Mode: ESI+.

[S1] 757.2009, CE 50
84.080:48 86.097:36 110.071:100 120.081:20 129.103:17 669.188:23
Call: By mass alone: 129.103 C6H13N2O+, 120.081 C8H10N+, 110.071 C5H8N3+, 86.097 C5H12N+, 84.080 C5H10N+. Often a marker: 120.081 (phenylalanine immonium), 110.071 (histidine immonium), 86.097 (leucine or isoleucine immonium); isomers are possible. Formula: undetermined. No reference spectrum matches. The spectrum may be mixed. Observed at 12.5 min.

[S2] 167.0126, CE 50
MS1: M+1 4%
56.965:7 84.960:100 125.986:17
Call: Reads as inorganic or metal-containing ion. A better scan would help confirm this. Estimated probability 0.78. Observed at 12.6 min.

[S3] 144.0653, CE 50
56.975:24 62.052:26 72.081:100[C4H10N+] 84.964:28 144.066:49[C6H10NO3+ precursor]
Call: Ion C6H10NO3+, likely [M+H]+ of C6H9NO3; structure open. Estimated probability 0.83. The spectrum may be mixed. Observed at 12.5 min.
Candidates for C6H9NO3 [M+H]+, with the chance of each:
- Trimethadione, CN1C(=O)OC(C)(C)C1=O, p=0.41
- something else, p=0.59

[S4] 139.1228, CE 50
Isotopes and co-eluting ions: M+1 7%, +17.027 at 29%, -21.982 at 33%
42.034:4[C2H4N+] 45.997:4 70.065:8[C4H8N+] 92.110:15 98.097:6[C6H12N+] 111.092:10[C6H11N2+] 121.039:6 139.123:100[C8H15N2+ precursor]
Call: Ion formula C8H15N2+; adduct and structure open. Estimated probability 0.99. Observed at 12.6 min.

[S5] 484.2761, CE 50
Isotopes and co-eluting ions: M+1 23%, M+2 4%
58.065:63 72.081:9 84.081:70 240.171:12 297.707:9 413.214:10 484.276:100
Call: By mass alone: 84.081 C5H10N+, 72.081 C4H10N+, 58.065 C3H8N+. Often a marker: 84.081 (lysine or pipecolate immonium); isomers are possible. Formula: undetermined. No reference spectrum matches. Observed at 12.6 min.

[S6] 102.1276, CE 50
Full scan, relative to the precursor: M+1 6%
46.065:8[C2H8N+] 58.065:8[C3H8N+] 74.096:14[C4H12N+] 102.128:100[C6H16N+ precursor]
Call: Likely Triethylamine, CCN(CC)CC (C6H15N, [M+H]+). Estimated probability 0.71. Observed at 12.6 min.
Candidates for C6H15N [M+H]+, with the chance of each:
- Triethylamine, CCN(CC)CC, p=0.71
- something else, p=0.29

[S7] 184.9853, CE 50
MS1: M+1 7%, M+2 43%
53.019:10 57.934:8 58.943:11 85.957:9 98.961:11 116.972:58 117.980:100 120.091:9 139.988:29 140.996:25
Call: Reads as inorganic or metal-containing ion. Estimated probability 0.80. Observed at 12.6 min.

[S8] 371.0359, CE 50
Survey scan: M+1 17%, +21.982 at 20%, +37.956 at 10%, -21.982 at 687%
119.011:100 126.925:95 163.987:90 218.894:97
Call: Ion formula C10H13N4NaO8P+; adduct and structure open. Another ion of the same compound would help confirm this. Much of the strong signal is not assigned to this ion. Observed at 12.5 min.

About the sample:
Source: Homo sapiens (uninfected)
Mass spectrometer: Thermo Orbitrap Exploris 240
This injection: time: 12 h; health: uninfected; material: red blood cells; dose: 41 µM; chromatography: HILIC; Atlantis Premier BEH Z-HILIC (100 x 2.1mm, 1.7um)
Title: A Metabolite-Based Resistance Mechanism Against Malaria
